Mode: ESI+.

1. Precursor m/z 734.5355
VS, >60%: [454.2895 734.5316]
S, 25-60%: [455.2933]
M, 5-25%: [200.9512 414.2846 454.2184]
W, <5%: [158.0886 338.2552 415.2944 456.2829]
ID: Ion formula C44H73NNaO6+; adduct and structure open. This ion alone may not settle the call. tR 506 s.

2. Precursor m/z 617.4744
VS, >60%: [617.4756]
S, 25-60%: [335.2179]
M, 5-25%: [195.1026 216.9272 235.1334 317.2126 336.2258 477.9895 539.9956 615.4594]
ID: Ion formula probably C36H66NaO6+. This scan alone may not settle the call. tR 508 s.

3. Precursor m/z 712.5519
VS, >60%: [339.2641 414.3007 [C26H40NO3+]]
S, 25-60%: [201.1651 [C15H21+] 215.1819 [C16H23+] 321.2464 415.3079 [C23H43O6+]]
M, 5-25%: [161.1382 175.1495 [C13H19+] 340.2763 [C24H36O+•] 415.2719 [C25H37NO4+•]]
ID: [M+H]+ of C44H73NO6; a weak lead is CCCCCC=CCC=CCCCCCCCC(=O)OC1CCC2(C)C(CCC3C2CC(O)C2(C)C(C(C)CCC(=O)NCC(=O)O)CCC32)C1 or something close to it. Class: Steroids and steroid derivatives. (p = 0.67). tR 508 s.
Chance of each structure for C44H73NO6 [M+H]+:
- CCCCCC=CCC=CCCCCCCCC(=O)OC1CCC2(C)C(CCC3C2CC(O)C2(C)C(C(C)CCC(=O)NCC(=O)O)CCC32)C1: 67%
- none of these: 33%

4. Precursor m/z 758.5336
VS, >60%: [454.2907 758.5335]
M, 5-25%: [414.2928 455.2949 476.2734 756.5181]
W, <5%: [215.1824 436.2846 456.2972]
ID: Ion formula C46H73NNaO6+; adduct and structure open. This ion alone may not settle the call. tR 515 s.

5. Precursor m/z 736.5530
VS, >60%: [414.2964 [C30H38O+•]]
S, 25-60%: [201.1635 [C15H21+] 339.2672 415.3025]
M, 5-25%: [158.0850 175.1502 [C13H19+] 215.1813 [C16H23+] 321.2534 340.2696 734.5293]
ID: [M+H]+ of C46H73NO6; a weak lead is CCC=CCC=CCC=CCC=CCCCCCCC(=O)OC1CCC2(C)C(CCC3C2CC(O)C2(C)C(C(C)CCC(=O)NCC(=O)O)CCC32)C1 or something close to it. Class: Steroids and steroid derivatives. (p = 0.54). tR 518 s.
Chance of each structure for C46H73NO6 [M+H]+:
- CCC=CCC=CCC=CCC=CCCCCCCC(=O)OC1CCC2(C)C(CCC3C2CC(O)C2(C)C(C(C)CCC(=O)NCC(=O)O)CCC32)C1: 54%
- CCC=CCC=CCC=CCC=CCCCCCCC(=O)OC1CCC2(C)C(C1)CC(O)C1C2CCC2(C)C(C(C)CCC(=O)NCC(=O)O)CCC12 (in silico): 4%
- none of these: 42%

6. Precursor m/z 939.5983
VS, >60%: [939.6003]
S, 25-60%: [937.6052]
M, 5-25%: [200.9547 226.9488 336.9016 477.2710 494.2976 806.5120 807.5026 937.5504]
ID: Ion formula probably C49H89NaO13P+. This scan alone may not settle the call. tR 521 s.

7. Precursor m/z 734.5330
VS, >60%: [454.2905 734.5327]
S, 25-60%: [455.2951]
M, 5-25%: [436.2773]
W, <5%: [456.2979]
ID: Ion formula probably C44H73NNaO6+. This ion alone may not settle the call. tR 522 s.

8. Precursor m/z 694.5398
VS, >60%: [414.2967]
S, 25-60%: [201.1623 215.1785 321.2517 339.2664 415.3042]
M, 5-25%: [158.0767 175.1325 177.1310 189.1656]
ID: Ion formula probably C44H72NO5+. This ion alone may not settle the call. tR 524 s.

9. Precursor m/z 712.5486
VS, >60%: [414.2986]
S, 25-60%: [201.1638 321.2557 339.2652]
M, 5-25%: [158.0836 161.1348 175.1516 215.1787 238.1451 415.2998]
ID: Ion formula probably C44H74NO6+. This ion alone may not settle the call. tR 525 s.

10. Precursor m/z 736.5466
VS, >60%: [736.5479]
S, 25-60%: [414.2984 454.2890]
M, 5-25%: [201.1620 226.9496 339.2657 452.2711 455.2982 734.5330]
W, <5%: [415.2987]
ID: Ion formula probably C44H75NNaO6+. tR 532 s.

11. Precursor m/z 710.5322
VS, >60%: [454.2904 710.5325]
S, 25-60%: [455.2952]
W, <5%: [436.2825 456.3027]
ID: Ion formula probably C42H73NNaO6+. This scan alone may not settle the call. tR 538 s.

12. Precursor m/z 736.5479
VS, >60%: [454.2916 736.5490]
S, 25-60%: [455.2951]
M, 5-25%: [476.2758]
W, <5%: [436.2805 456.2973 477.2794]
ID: Ion formula probably C44H75NNaO6+. This scan alone may not settle the call. tR 540 s.

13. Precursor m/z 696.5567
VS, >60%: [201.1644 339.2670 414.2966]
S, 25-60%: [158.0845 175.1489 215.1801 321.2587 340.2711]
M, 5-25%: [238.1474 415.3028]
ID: Ion formula probably C44H74NO5+. This ion alone may not settle the call. tR 542 s.

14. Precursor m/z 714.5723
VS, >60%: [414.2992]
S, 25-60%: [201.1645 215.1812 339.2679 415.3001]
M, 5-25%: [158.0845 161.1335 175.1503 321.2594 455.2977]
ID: Low-mass fragments fit 161.1335 C12H17+. No confident formula. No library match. tR 543 s.

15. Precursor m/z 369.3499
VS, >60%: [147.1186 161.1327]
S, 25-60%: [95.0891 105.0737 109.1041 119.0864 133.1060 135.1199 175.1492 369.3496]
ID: Ion formula C27H45+; adduct and structure open. This scan alone may not settle the call. tR 555 s.

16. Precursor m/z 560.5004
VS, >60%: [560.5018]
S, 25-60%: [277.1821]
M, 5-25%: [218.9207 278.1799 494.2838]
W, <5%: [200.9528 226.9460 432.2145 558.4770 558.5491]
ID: Likely inorganic or metal-containing ion. This scan alone may not settle the call. (p = 0.78). tR 563 s.

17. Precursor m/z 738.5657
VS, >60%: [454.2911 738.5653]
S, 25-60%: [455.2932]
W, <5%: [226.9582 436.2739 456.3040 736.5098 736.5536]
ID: Ion formula probably C44H77NNaO6+. This ion alone may not settle the call. tR 565 s.

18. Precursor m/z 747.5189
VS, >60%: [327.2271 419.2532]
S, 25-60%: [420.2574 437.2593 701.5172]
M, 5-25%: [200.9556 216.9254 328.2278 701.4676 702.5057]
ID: Precursor loses CH3NO to 702.5057, CH2O2 to 701.5172. No confident formula. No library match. tR 573 s.

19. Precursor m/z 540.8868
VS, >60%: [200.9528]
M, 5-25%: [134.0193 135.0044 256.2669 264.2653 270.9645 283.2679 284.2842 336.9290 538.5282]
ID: Likely inorganic or metal-containing ion. This scan alone may not settle the call. (p = 0.72). tR 576 s.

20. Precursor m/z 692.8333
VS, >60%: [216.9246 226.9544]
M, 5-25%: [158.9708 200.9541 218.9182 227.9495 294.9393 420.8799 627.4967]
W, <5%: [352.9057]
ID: Likely inorganic or metal-containing ion. (p = 0.80). tR 579 s.

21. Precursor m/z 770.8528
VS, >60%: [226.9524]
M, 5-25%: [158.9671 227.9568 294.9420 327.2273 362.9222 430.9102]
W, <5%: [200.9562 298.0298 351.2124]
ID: Likely salt cluster ion: C11H7O18F6Na10+. (p = 0.90). tR 584 s.

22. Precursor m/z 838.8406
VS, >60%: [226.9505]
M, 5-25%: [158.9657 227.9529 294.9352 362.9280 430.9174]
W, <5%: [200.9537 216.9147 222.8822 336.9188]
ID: Likely salt cluster ion: C12H8O20F6Na11+. (p = 0.89). tR 586 s.

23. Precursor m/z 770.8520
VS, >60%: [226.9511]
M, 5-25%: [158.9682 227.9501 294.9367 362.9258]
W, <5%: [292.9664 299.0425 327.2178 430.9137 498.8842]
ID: Likely salt cluster ion: C11H7O18F6Na10+. This scan alone may not settle the call. (p = 0.88). tR 586 s.

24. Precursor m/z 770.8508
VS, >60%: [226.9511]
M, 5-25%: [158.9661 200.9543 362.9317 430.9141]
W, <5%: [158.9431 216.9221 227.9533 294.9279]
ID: Likely salt cluster ion: C11H7O18F6Na10+. This scan alone may not settle the call. (p = 0.88). tR 588 s.

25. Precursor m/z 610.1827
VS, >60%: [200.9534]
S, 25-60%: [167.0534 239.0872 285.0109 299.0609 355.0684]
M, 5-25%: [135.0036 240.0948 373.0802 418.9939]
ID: Likely siloxane background ion. This scan alone may not settle the call. (p = 0.93). tR 590 s.

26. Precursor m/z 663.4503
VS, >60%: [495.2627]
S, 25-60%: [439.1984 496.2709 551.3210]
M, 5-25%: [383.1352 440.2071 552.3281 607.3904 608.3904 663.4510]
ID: Ion formula C42H64O4P+; adduct and structure open. This scan alone may not settle the call. tR 591 s.

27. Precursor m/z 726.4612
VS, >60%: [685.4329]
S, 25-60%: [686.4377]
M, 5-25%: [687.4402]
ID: Formula candidates: C35H68NO14+ (score 0.14, explains 85%). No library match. tR 594 s.

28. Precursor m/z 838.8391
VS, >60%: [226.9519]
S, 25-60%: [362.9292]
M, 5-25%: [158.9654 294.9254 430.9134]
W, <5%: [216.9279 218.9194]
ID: Likely salt cluster ion: C12H8O20F6Na11+. (p = 0.89). tR 599 s.

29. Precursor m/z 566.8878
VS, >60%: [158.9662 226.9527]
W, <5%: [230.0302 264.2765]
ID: Likely inorganic or metal-containing ion. (p = 0.80). tR 606 s.

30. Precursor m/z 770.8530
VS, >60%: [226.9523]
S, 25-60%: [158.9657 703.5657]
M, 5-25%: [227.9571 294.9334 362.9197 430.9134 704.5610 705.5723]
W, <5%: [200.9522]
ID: Likely salt cluster ion: C11H7O18F6Na10+. This scan alone may not settle the call. (p = 0.88). tR 619 s.

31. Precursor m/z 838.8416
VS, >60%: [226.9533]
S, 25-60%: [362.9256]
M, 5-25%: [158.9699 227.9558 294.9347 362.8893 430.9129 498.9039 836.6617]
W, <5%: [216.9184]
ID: Likely salt cluster ion: C12H8O20F6Na11+. (p = 0.89). tR 627 s.

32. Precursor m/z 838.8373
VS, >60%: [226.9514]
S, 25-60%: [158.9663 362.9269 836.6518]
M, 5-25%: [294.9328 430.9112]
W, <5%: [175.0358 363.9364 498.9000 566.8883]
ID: Likely salt cluster ion: C9H8O17F12P2Na7+. (p = 0.76). tR 629 s.

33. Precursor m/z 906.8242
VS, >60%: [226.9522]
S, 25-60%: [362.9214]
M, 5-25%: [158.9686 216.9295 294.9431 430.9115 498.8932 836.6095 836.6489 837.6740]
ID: Likely salt cluster ion: C13H13O26Na14+. This scan alone may not settle the call. (p = 0.88). tR 629 s.

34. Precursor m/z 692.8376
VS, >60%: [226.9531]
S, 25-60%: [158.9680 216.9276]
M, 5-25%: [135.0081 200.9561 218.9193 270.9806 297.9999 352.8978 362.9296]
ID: Likely inorganic or metal-containing ion. (p = 0.80). tR 633 s.

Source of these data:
Source given for the study: animalia
Acquired on: maXis
Preparation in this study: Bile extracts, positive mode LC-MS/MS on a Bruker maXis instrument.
Method: positive mode LC-MS/MS, maXis
Material: bile
Data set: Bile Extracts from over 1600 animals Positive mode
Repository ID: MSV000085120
